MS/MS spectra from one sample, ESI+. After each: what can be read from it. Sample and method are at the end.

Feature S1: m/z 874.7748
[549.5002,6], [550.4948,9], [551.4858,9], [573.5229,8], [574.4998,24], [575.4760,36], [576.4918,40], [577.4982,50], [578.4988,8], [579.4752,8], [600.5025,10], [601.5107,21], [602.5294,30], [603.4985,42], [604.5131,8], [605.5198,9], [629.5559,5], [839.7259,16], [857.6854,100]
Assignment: Ion formula C55H102NO6+; adduct and structure open. What was isolated is the M+2 isotope of that ion. tR 27.2 min.

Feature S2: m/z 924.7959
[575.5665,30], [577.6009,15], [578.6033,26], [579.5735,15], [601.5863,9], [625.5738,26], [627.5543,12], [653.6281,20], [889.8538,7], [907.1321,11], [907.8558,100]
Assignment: Ion formula C59H106NO6+; adduct and structure open. A better scan would help confirm this. tR 27.3 min.

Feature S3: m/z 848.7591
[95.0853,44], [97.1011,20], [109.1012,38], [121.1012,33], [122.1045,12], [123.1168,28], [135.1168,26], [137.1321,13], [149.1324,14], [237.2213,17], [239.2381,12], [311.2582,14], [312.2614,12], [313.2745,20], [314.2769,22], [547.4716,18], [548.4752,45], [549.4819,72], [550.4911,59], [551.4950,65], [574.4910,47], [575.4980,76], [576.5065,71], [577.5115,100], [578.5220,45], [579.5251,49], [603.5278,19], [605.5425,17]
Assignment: Ion formula C53H100NO6+; adduct and structure open. What was isolated is the M+2 isotope of that ion. tR 27.3 min.

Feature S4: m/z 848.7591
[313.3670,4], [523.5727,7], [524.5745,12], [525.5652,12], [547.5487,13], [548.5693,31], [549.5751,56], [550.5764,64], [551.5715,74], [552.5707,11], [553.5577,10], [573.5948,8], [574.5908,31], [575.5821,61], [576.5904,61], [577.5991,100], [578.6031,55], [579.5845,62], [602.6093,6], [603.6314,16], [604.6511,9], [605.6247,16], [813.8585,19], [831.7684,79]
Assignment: Best ion formula, uncertain: C53H100NO6+. What was isolated is the M+2 isotope of that ion. tR 27.3 min.

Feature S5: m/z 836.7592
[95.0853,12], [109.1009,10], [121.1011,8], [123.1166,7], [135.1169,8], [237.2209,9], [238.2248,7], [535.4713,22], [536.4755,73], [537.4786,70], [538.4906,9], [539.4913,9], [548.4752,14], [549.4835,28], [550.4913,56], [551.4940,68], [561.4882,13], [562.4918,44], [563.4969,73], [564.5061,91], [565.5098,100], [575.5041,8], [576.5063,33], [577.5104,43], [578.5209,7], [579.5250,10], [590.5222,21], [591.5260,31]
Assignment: Best ion formula, uncertain: C52H100NO6+. What was isolated is the M+2 isotope of that ion. tR 27.3 min.

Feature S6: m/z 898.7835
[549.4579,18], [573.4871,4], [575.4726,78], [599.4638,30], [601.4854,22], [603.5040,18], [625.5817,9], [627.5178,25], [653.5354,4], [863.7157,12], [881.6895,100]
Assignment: Best ion formula, uncertain: C57H104NO6+. tR 27.3 min.

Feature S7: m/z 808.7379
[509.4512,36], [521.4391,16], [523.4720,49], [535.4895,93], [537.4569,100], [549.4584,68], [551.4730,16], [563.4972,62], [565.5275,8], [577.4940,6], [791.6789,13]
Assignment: Ion formula C50H98NO6+; adduct and structure open. Much of the strong signal is not assigned to this ion. tR 27.3 min.

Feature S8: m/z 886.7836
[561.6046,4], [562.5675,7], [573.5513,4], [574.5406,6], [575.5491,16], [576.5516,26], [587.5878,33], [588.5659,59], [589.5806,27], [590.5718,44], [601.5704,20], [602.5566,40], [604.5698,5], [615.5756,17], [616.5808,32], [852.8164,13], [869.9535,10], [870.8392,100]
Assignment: Best ion formula, uncertain: C56H104NO6+. tR 27.3 min.

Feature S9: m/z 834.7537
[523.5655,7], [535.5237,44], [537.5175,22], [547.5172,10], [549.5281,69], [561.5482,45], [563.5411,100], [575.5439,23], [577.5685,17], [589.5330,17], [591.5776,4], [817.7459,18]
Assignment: Best ion formula, uncertain: C52H100NO6+. tR 27.4 min.

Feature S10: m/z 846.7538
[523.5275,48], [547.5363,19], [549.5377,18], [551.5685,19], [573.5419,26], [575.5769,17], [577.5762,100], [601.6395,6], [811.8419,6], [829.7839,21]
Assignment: Ion formula C53H100NO6+; adduct and structure open. A better scan would help confirm this. tR 27.4 min.

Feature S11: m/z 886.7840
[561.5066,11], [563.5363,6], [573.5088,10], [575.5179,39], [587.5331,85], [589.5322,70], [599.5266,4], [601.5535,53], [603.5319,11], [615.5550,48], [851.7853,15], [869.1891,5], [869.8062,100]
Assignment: Best ion formula, uncertain: C56H104NO6+. tR 27.4 min.

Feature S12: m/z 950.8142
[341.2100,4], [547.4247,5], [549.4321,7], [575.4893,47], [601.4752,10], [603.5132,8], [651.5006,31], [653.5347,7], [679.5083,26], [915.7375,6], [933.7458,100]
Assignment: Best ion formula, uncertain: C61H108NO6+. Much of the strong signal is not assigned to this ion. tR 27.4 min.

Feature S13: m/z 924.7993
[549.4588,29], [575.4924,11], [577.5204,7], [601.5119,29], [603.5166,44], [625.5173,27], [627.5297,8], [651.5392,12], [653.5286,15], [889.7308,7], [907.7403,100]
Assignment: Ion formula C59H106NO6+; adduct and structure open. A better scan would help confirm this. tR 27.4 min.

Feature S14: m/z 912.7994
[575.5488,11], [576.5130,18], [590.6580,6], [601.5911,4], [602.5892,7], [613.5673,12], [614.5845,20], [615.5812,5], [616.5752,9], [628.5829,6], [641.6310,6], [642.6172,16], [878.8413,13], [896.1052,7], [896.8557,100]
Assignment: Best ion formula, uncertain: C58H106NO6+. Much of the strong signal is not assigned to this ion. tR 27.4 min.

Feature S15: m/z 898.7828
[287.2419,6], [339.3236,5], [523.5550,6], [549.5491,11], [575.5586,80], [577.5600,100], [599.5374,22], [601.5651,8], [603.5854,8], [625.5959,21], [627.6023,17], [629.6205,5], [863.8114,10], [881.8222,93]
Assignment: Best ion formula, uncertain: C57H104NO6+. tR 27.5 min.

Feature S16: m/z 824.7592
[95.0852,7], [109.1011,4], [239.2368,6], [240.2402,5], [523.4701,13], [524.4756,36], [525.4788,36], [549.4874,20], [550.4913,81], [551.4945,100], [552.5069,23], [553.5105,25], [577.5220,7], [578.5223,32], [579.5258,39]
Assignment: Best ion formula, uncertain: C51H100NO6+. What was isolated is the M+2 isotope of that ion. tR 27.5 min.

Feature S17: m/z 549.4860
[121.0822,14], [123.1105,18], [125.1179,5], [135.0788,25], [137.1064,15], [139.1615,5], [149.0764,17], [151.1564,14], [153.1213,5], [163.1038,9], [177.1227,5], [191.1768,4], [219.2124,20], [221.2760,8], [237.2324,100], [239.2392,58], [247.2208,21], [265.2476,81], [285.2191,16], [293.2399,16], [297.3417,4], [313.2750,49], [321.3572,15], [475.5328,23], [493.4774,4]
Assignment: Ion formula C35H65O4+; adduct and structure open. A better scan would help confirm this. tR 27.5 min.

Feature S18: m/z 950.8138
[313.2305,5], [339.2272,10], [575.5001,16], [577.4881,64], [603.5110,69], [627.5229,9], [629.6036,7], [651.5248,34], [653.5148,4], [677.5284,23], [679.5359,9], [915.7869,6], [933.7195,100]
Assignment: Best ion formula, uncertain: C61H108NO6+. tR 27.5 min.

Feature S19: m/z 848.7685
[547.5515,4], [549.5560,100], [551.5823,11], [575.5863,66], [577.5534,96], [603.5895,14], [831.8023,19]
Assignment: Ion formula C53H102NO6+; adduct and structure open. A better scan would help confirm this. tR 27.6 min.

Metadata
Source: Homo sapiens
Mass spectrometer: LTQ Orbitrap Velos
Sample: material: cultured cells (lipid extract); time: 48 h post infection; treatment: mock infection; method: positive ion mode lipidomics, LC-MS/MS; strain: Huh7 cell line
Title: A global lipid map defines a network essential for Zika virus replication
